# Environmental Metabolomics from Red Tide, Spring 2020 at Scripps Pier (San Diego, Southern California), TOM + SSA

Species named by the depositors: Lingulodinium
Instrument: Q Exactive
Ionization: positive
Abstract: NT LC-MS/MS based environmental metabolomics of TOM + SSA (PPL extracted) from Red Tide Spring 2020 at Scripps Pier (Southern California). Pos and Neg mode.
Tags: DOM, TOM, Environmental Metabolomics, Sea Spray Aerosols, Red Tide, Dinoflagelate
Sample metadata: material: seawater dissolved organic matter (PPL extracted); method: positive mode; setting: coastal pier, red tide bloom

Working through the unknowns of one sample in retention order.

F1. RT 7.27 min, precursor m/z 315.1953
79.0548 224 C6H7+
81.0704 311 C6H9+
85.0290 299 C4H5O2+
91.0548 265 C7H7+
93.0704 314 C7H9+
95.0860 264 C7H11+
105.0703 313 C8H9+
107.0859 220 C8H11+
109.0651 364 C7H9O+
117.0702 290 C9H9+ (loss of C11H18O3)
119.0858 268 C9H11+ (loss of C11H16O3)
129.0700 257 C10H9+ (loss of C10H18O3)
131.0856 314 C10H11+ (loss of C10H16O3)
143.0855 303 C11H11+ (loss of C9H16O3)
145.1012 384 C11H13+ (loss of C9H14O3)
147.0804 183 C10H11O+ (loss of C10H16O2)
157.1012 287 C12H13+ (loss of C8H14O3)
169.1009 223 C13H13+ (loss of C7H14O3)
171.1168 207 C13H15+ (loss of C7H12O3)
181.1012 207 C14H13+ (loss of C6H14O3)
183.1169 222 C14H15+ (loss of C6H12O3)
185.1324 298 C14H17+ (loss of C6H10O3)
195.1168 180 C15H15+ (loss of C5H12O3)
212.2008 947
213.1273 182 C15H17O+ (loss of C5H10O2)
279.1743 196 C20H23O+ (loss of 2 H2O)
297.1844 568 C20H25O2+ (loss of H2O)
315.1950 999 precursor
Composition C20H27O3+; not identified further. Estimated probability 1.00.

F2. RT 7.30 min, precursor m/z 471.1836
79.0549 13
81.0706 14
86.0970 33
91.0548 17 C7H7+
93.0702 14
95.0498 10
95.0861 16
105.0703 15
107.0495 9
107.0859 13
109.0650 11
109.1015 12
119.0856 14
120.0811 15
123.0804 18 C8H11O+
127.0368 13
131.0855 9
133.1009 11
149.0963 9
157.1010 9
159.1165 10
195.0628 247 C8H12NaO4+
213.0733 168 C8H14NaO5+
281.0995 418 C12H18NaO6+ (loss of C8H14O5)
299.1100 257 C12H20NaO7+ (loss of C8H12O4)
367.1362 187 C16H24NaO8+ (loss of C4H8O3)
385.1468 148 C16H26NaO9+ (loss of C4H6O2)
471.1833 999 precursor
[M+Na]+ of C20H32O11, probably CC(O)CC(=O)OC(C)CC(=O)OC(C)CC(=O)OC(C)CC(=O)OC(C)CC(=O)O. Class: Carboxylic acids and derivatives. Estimated probability 0.77.
Possible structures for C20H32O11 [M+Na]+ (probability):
  CC(O)CC(=O)OC(C)CC(=O)OC(C)CC(=O)OC(C)CC(=O)OC(C)CC(=O)O 0.77
  not listed 0.23

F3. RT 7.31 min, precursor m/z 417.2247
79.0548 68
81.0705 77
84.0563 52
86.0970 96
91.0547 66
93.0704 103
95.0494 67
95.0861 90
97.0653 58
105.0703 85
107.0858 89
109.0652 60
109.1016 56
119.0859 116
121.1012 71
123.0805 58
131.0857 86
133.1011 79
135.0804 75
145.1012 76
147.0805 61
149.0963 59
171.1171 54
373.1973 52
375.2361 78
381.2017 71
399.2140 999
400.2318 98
Losses from the precursor: H2O to 399.2140. Candidate ion formulas, none certain: C17H38O9P+, score 0.53; C22H34NaO6+, score 0.34. Top candidate: [M+H]+ of C17H37O9P. If C17H38O9P+: assigned ions: 399.2140 C17H36O8P+, 171.1171 C13H15+, 149.0963 C10H13O+, 147.0805 C10H11O+, 145.1012 C11H13+, 135.0804 C9H11O+, 133.1011 C10H13+, 131.0857 C10H11+, 123.0805 C8H11O+, 121.1012 C9H13+, 119.0859 C9H11+, 109.1016 C8H13+, 109.0652 C7H9O+, 107.0858 C8H11+, 105.0703 C8H9+, 97.0653 C6H9O+, 95.0861 C7H11+, 95.0494 C6H7O+, 93.0704 C7H9+, 91.0547 C7H7+, 81.0705 C6H9+, 79.0548 C6H7+. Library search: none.

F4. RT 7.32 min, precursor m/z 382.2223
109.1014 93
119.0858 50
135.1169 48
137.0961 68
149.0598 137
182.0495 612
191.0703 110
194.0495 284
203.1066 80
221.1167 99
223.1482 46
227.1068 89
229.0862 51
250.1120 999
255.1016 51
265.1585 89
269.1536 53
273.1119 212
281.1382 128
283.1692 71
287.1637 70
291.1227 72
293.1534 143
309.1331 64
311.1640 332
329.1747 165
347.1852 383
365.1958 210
Ion C20H32NO6+, likely [M+NH4]+ of C20H28O6; structure open. Some main peaks are unassigned, so the spectrum may be mixed.

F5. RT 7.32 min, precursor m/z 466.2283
79.0549 36
81.0704 30
84.0813 29
86.0969 84
87.0446 684 C4H7O2+
91.0548 41 C7H7+
93.0703 40
95.0498 30
95.0859 31
105.0551 127 C4H9O3+
105.0702 30
107.0860 29
109.0650 31
120.0810 52
121.1012 25
133.1015 34
135.0804 32
149.0961 28
155.0703 999 C8H11O3+
173.0810 345 C8H13O4+
191.0914 204 C8H15O5+
241.1060 93
259.1175 420 C12H19O6+
277.1281 187 C12H21O7+ (loss of C8H15NO4)
345.1544 111 C16H25O8+ (loss of C4H11NO3)
363.1639 51
413.1935 27
431.2032 43
[M+NH4]+ of C20H32O11, probably CC(O)CC(=O)OC(C)CC(=O)OC(C)CC(=O)OC(C)CC(=O)OC(C)CC(=O)O. Class: Carboxylic acids and derivatives. Estimated probability 0.72.
Possible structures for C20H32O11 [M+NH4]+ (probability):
  CC(O)CC(=O)OC(C)CC(=O)OC(C)CC(=O)OC(C)CC(=O)OC(C)CC(=O)O 0.72
  not listed 0.28

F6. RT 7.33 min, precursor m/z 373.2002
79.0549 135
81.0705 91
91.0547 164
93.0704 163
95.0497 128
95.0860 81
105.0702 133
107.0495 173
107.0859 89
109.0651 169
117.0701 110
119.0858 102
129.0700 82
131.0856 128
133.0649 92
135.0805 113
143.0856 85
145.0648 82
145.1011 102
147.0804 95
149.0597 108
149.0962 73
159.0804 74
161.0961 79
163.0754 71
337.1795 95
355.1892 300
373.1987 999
Losses from the precursor: H2O to 355.1892, 2 H2O to 337.1795. By mass alone: 149.0962 C10H13O+, 145.1011 C11H13+, 143.0856 C11H11+, 135.0805 C9H11O+, 131.0856 C10H11+, 129.0700 C10H9+, 119.0858 C9H11+, 117.0701 C9H9+, 109.0651 C7H9O+, 107.0859 C8H11+, 107.0495 C7H7O+, 105.0702 C8H9+, 95.0860 C7H11+, 95.0497 C6H7O+, 93.0704 C7H9+, 91.0547 C7H7+, 81.0705 C6H9+. Often a marker: 91.0547 (benzyl or tropylium); isomers are possible. No confident formula. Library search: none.

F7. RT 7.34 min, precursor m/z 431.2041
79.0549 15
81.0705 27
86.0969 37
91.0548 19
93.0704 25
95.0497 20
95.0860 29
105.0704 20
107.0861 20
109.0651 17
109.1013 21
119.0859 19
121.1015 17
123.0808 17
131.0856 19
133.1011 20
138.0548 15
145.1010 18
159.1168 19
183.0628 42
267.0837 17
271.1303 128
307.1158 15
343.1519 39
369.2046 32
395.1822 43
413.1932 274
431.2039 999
Losses from the precursor: H2O to 413.1932. By mass alone: 159.1168 C12H15+, 145.1010 C11H13+, 138.0548 C7H8NO2+, 133.1011 C10H13+, 131.0856 C10H11+, 123.0808 C8H11O+, 121.1015 C9H13+, 119.0859 C9H11+, 109.1013 C8H13+, 109.0651 C7H9O+, 107.0861 C8H11+, 105.0704 C8H9+, 95.0860 C7H11+, 95.0497 C6H7O+, 93.0704 C7H9+, 91.0548 C7H7+, 86.0969 C5H12N+. No confident formula. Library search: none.

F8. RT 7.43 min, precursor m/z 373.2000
79.0549 143 C6H7+
81.0705 100 C6H9+
91.0547 165 C7H7+
93.0704 188 C7H9+
95.0496 126 C6H7O+
95.0860 74 C7H11+
105.0703 139 C8H9+
107.0495 194 C7H7O+
107.0859 79 C8H11+
109.0652 147 C7H9O+
117.0701 118 C9H9+
119.0858 102 C9H11+
121.0650 87 C8H9O+
129.0701 94 C10H9+
131.0857 132 C10H11+
133.0649 99 C9H9O+
135.0805 103 C9H11O+
143.0856 83 C11H11+
145.0649 83 C10H9O+
145.1012 90 C11H13+
147.0805 96 C10H11O+
149.0598 88 C9H9O2+
159.0805 81 C11H11O+
161.0963 81 C11H13O+
187.1117 74 C13H15O+ (loss of C9H14O4)
337.1792 85 C22H25O3+ (loss of 2 H2O)
355.1890 270
373.1993 999 precursor
Composition C22H29O5+; not identified further. Estimated probability 1.00.

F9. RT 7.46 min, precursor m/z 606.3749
81.0705 13 C6H9+
84.0562 42 C3H6N3+
86.0970 36 C5H12N+
93.0704 11 C7H9+
95.0860 11 C7H11+
96.0560 13 C4H6N3+
104.1073 23 C5H14NO+
105.0703 17 C8H9+
107.0862 12 C8H11+
109.1015 12 C8H13+
114.0665 147 C4H8N3O+
119.0858 10 C9H11+
120.0811 34 C8H10N+
122.0967 19 C8H12N+
124.0873 20 C6H10N3+
136.1124 16 C9H14N+
162.1025 17 C9H12N3+
164.1185 54 C9H14N3+
184.0737 16 C9H12O4+•
196.1335 15 C11H18NO2+
198.1239 37 C9H16N3O2+
338.2073 14 C17H28N3O4+
418.2713 19 C23H36N3O4+ (loss of C9H16O4)
526.3641 14 C31H48N3O4+ (loss of CH4O4)
544.3768 17 C31H50N3O5+ (loss of CH2O3)
570.3554 38 C32H48N3O6+ (loss of 2 H2O)
588.3650 137 C32H50N3O7+ (loss of H2O)
606.3754 999 precursor
Tentative composition C32H52N3O8+. Estimated probability 0.61.

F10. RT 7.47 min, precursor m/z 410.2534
79.0549 831 C6H7+
81.0342 472 C5H5O+
81.0705 576 C6H9+
91.0548 999 C7H7+
93.0704 881 C7H9+
95.0497 544 C6H7O+
95.0860 500 C7H11+
97.0653 323 C6H9O+
105.0703 745 C8H9+
107.0495 509 C7H7O+
107.0860 492 C8H11+
109.0652 502 C7H9O+
117.0702 742 C9H9+
119.0858 590 C9H11+
121.0651 334 C8H9O+
121.1014 303 C9H13+
129.0701 629 C10H9+
131.0857 689 C10H11+
133.1013 417 C10H13+
135.0806 449 C9H11O+
143.0856 548 C11H11+
145.1013 415 C11H13+
147.0804 351 C10H11O+
151.1118 314 C10H15O+
155.0855 305 C12H11+
157.1011 363 C12H13+
169.1012 350 C13H13+
357.2067 329 C22H29O4+ (loss of 2 H2O + NH3)
Ion C22H36NO6+, likely [M+NH4]+ of C22H32O6; structure open. Estimated probability 0.78.

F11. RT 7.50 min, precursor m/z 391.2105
79.0549 150 C6H7+
81.0705 127 C6H9+
91.0548 168 C7H7+
93.0704 130 C7H9+
95.0497 90 C6H7O+
105.0703 144 C8H9+
107.0495 178 C7H7O+
107.0859 75 C8H11+
109.0652 134 C7H9O+
117.0702 105 C9H9+
119.0858 97 C9H11+
121.0651 74 C8H9O+
129.0701 83 C10H9+
131.0493 72 C9H7O+
131.0856 111 C10H11+
133.0650 115 C9H9O+
135.0805 75 C9H11O+
137.0598 73 C8H9O2+
143.0857 73 C11H11+
145.1013 118 C11H13+
147.0805 92 C10H11O+
149.0234 601 C8H5O3+
149.0962 82 C10H13O+
169.1012 96 C13H13+
187.1118 90 C13H15O+
232.1695 193
373.1999 113
391.2102 999 precursor
Tentative composition C22H31O6+. Estimated probability 0.82.
Possible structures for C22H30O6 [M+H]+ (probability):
  denticulatolide, C=C1C(=O)OC2C=C(C)CCC(OC(C)=O)C3(C)CCC(OO3)C(C)=CCC12 0.14
  not listed 0.86

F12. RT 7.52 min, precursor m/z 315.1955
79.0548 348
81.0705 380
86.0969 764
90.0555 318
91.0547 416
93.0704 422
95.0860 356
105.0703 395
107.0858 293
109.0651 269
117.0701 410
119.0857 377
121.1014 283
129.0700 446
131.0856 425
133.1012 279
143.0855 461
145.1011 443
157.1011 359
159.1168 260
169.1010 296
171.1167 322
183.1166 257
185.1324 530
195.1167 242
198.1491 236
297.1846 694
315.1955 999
Losses from the precursor: H2O to 297.1846. By mass alone: 171.1167 C13H15+, 169.1010 C13H13+, 159.1168 C12H15+, 157.1011 C12H13+, 145.1011 C11H13+, 143.0855 C11H11+, 133.1012 C10H13+, 131.0856 C10H11+, 129.0700 C10H9+, 121.1014 C9H13+, 119.0857 C9H11+, 117.0701 C9H9+, 109.0651 C7H9O+, 107.0858 C8H11+, 105.0703 C8H9+, 95.0860 C7H11+, 93.0704 C7H9+, 91.0547 C7H7+, 90.0555 C3H8NO2+, 86.0969 C5H12N+, 81.0705 C6H9+, 79.0548 C6H7+. Often a marker: 91.0547 (benzyl or tropylium), 86.0969 (leucine or isoleucine immonium); isomers are possible. No confident formula. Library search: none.

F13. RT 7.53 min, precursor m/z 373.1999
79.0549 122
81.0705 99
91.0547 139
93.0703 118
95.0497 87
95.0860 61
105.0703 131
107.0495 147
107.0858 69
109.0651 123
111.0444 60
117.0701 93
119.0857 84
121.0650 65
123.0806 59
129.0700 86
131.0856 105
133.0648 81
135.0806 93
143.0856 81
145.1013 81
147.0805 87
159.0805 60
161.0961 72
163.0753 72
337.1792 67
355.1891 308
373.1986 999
Losses from the precursor: H2O to 355.1891, 2 H2O to 337.1792. By mass alone: 145.1013 C11H13+, 143.0856 C11H11+, 135.0806 C9H11O+, 131.0856 C10H11+, 129.0700 C10H9+, 123.0806 C8H11O+, 121.0650 C8H9O+, 119.0857 C9H11+, 117.0701 C9H9+, 111.0444 C6H7O2+, 109.0651 C7H9O+, 107.0858 C8H11+, 107.0495 C7H7O+, 105.0703 C8H9+, 95.0860 C7H11+, 95.0497 C6H7O+, 93.0703 C7H9+, 91.0547 C7H7+, 81.0705 C6H9+, 79.0549 C6H7+. Often a marker: 91.0547 (benzyl or tropylium); isomers are possible. No confident formula. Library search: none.

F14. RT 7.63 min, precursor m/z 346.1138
80.0500 125 C5H6N+
81.0340 168 C5H5O+
91.0547 167 C7H7+
95.0495 141 C6H7O+
96.0448 562 C5H6NO+
105.0702 113 C8H9+
117.0701 137 C9H9+
119.0857 108 C9H11+
126.0373 316 C6H8NS+
128.0165 217 C5H6NOS+
129.0699 166 C10H9+
132.0808 118 C9H10N+
133.0648 145 C9H9O+
137.0419 192 C8H9S+
144.0477 201 C6H10NOS+
145.0647 154 C10H9O+
146.0963 577 C10H12N+
147.0803 713 C10H11O+ (loss of C5H13NO3S2)
148.0881 456 C10H12O+•
151.0575 134 C9H11S+ (loss of C6H13NO4S)
164.1069 329 C10H14NO+ (loss of C5H10O3S2)
176.0197 223 C6H10NOS2+ (loss of C9H14O3)
178.0683 323 C10H12NS+ (loss of C5H12O4S)
179.0523 730 C10H11OS+ (loss of C5H13NO3S)
196.0789 999 C10H14NOS+ (loss of C5H10O3S)
238.0894 98 C12H16NO2S+ (loss of C3H8O2S)
244.0822 165 C11H18NOS2+ (loss of C4H6O3)
298.1104 233 C14H20NO4S+ (loss of CH4S)
Ion C15H24NO4S2+, likely [M+H]+ of C15H23NO4S2; structure open. Estimated probability 0.87.

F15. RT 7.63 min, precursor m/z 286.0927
80.0500 147 C5H6N+
81.0341 225 C5H5O+
91.0547 206 C7H7+ (loss of C6H13NO2S2)
95.0496 171 C6H7O+ (loss of C7H13NOS2)
96.0448 502 C5H6NO+ (loss of C8H14OS2)
98.0604 136 C5H8NO+ (loss of C8H12OS2)
102.0375 144 C4H8NS+ (loss of C9H12O2S)
105.0702 154 C8H9+ (loss of C5H11NO2S2)
117.0701 160 C9H9+ (loss of C4H11NO2S2)
126.0373 401 C6H8NS+ (loss of C7H12O2S)
128.0165 273 C5H6NOS+ (loss of C8H14OS)
129.0700 209 C10H9+ (loss of C3H11NO2S2)
132.0808 139 C9H10N+ (loss of C4H10O2S2)
133.0648 184 C9H9O+ (loss of C4H11NOS2)
137.0419 221 C8H9S+ (loss of C5H11NO2S)
144.0478 278 C6H10NOS+ (loss of C7H10OS)
145.0647 180 C10H9O+ (loss of C3H11NOS2)
146.0964 603 C10H12N+ (loss of C3H8O2S2)
147.0804 739 C10H11O+ (loss of C3H9NOS2)
148.0882 526 C10H12O+•
151.0576 150 C9H11S+ (loss of C4H9NO2S)
162.0912 123 C10H12NO+ (loss of C3H8OS2)
164.1069 338 C10H14NO+ (loss of C3H6OS2)
176.0198 135 C6H10NOS2+ (loss of C7H10O)
178.0684 331 C10H12NS+ (loss of C3H8O2S)
179.0524 701 C10H11OS+ (loss of C3H9NOS)
196.0790 999 C10H14NOS+ (loss of C3H6OS)
244.0823 134 C11H18NOS2+ (loss of C2H2O)
Tentative composition C13H20NO2S2+. Estimated probability 0.63.

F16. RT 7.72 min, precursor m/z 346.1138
80.0500 137 C5H6N+
81.0340 174 C5H5O+
91.0547 174 C7H7+
95.0495 137 C6H7O+
96.0448 543 C5H6NO+
105.0702 116 C8H9+
117.0700 151 C9H9+
119.0857 106 C9H11+
126.0373 314 C6H8NS+
128.0165 224 C5H6NOS+
129.0699 169 C10H9+
132.0808 122 C9H10N+
133.0648 149 C9H9O+
137.0419 203 C8H9S+
144.0478 201 C6H10NOS+
145.0648 141 C10H9O+
146.0963 563 C10H12N+
147.0803 725 C10H11O+ (loss of C5H13NO3S2)
148.0881 453 C10H12O+•
151.0575 142 C9H11S+ (loss of C6H13NO4S)
162.0911 99 C10H12NO+ (loss of C5H12O3S2)
164.1069 319 C10H14NO+ (loss of C5H10O3S2)
176.0197 215 C6H10NOS2+ (loss of C9H14O3)
178.0683 308 C10H12NS+ (loss of C5H12O4S)
179.0524 694 C10H11OS+ (loss of C5H13NO3S)
196.0789 999 C10H14NOS+ (loss of C5H10O3S)
244.0824 165 C11H18NOS2+ (loss of C4H6O3)
298.1105 228 C14H20NO4S+ (loss of CH4S)
Ion C15H24NO4S2+, likely [M+H]+ of C15H23NO4S2; structure open. Estimated probability 0.87.

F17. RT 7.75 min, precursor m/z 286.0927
80.0501 127 C5H6N+
81.0341 215 C5H5O+
91.0548 209 C7H7+ (loss of C6H13NO2S2)
95.0496 162 C6H7O+ (loss of C7H13NOS2)
96.0449 463 C5H6NO+ (loss of C8H14OS2)
98.0605 129 C5H8NO+ (loss of C8H12OS2)
102.0376 140 C4H8NS+ (loss of C9H12O2S)
105.0703 165 C8H9+ (loss of C5H11NO2S2)
117.0702 157 C9H9+ (loss of C4H11NO2S2)
119.0858 139 C9H11+ (loss of C4H9NO2S2)
126.0374 376 C6H8NS+ (loss of C7H12O2S)
128.0167 270 C5H6NOS+ (loss of C8H14OS)
129.0701 212 C10H9+ (loss of C3H11NO2S2)
132.0808 154 C9H10N+ (loss of C4H10O2S2)
133.0649 190 C9H9O+ (loss of C4H11NOS2)
137.0420 220 C8H9S+ (loss of C5H11NO2S)
144.0479 255 C6H10NOS+ (loss of C7H10OS)
145.0650 168 C10H9O+ (loss of C3H11NOS2)
146.0964 573 C10H12N+ (loss of C3H8O2S2)
147.0804 687 C10H11O+ (loss of C3H9NOS2)
148.0883 480 C10H12O+•
151.0576 166 C9H11S+ (loss of C4H9NO2S)
164.1071 312 C10H14NO+ (loss of C3H6OS2)
176.0199 133 C6H10NOS2+ (loss of C7H10O)
178.0684 308 C10H12NS+ (loss of C3H8O2S)
179.0525 709 C10H11OS+ (loss of C3H9NOS)
196.0791 999 C10H14NOS+ (loss of C3H6OS)
244.0825 148 C11H18NOS2+ (loss of C2H2O)
Tentative composition C13H20NO2S2+. Estimated probability 0.63.

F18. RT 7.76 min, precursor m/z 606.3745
84.0562 91 C3H6N3+
85.0402 26 C3H5N2O+
86.0970 19 C5H12N+
93.0703 12
95.0861 13
96.0561 29 C4H6N3+
99.0445 15
104.1074 12
107.0859 26 C8H11+
114.0665 434 C4H8N3O+
120.0811 13
180.1130 9
198.1237 129 C9H16N3O2+
224.1391 31 C11H18N3O2+
320.1965 11
338.2073 53 C17H28N3O4+
356.2177 16
570.3547 24 C32H48N3O6+ (loss of 2 H2O)
588.3651 149 C32H50N3O7+ (loss of H2O)
606.3752 999 precursor
Tentative composition C32H52N3O8+. Estimated probability 0.61.

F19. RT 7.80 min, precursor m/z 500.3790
81.0706 58 C6H9+
86.0971 80
91.0548 35
93.0705 44 C7H9+
95.0498 43 C6H7O+
95.0859 39
97.0652 38
99.0809 55 C6H11O+
101.0968 34
104.1073 58
105.0703 45 C8H9+
107.0858 38
115.0756 147 C6H11O2+
117.0913 999 C6H13O2+
119.0856 39
121.1016 32
131.0857 54 C10H11+
133.1010 37
135.0806 34
145.1010 44 C11H13+
175.1330 419 C9H19O3+
183.1383 33
184.0735 52
233.1749 168 C12H25O4+
251.1854 40
291.2152 40
393.2415 33
483.3537 71 C24H51O9+ (loss of NH3)
[M+NH4]+ of C24H50O9, probably PPG (8), CC(O)COC(C)COC(C)COC(C)COC(C)COC(C)COC(C)COC(C)CO. Class: Organooxygen compounds. Estimated probability 0.73.
Possible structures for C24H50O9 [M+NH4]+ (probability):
  PPG (8), CC(O)COC(C)COC(C)COC(C)COC(C)COC(C)COC(C)COC(C)CO 0.73
  OCCCOCCCOCCCOCCCOCCCOCCCOCCCOCCCO 0.05
  CC(O)COC(C)COC(C)COC(C)COCC(C)OCC(C)OCC(C)OCC(C)O 0.04
  not listed 0.18
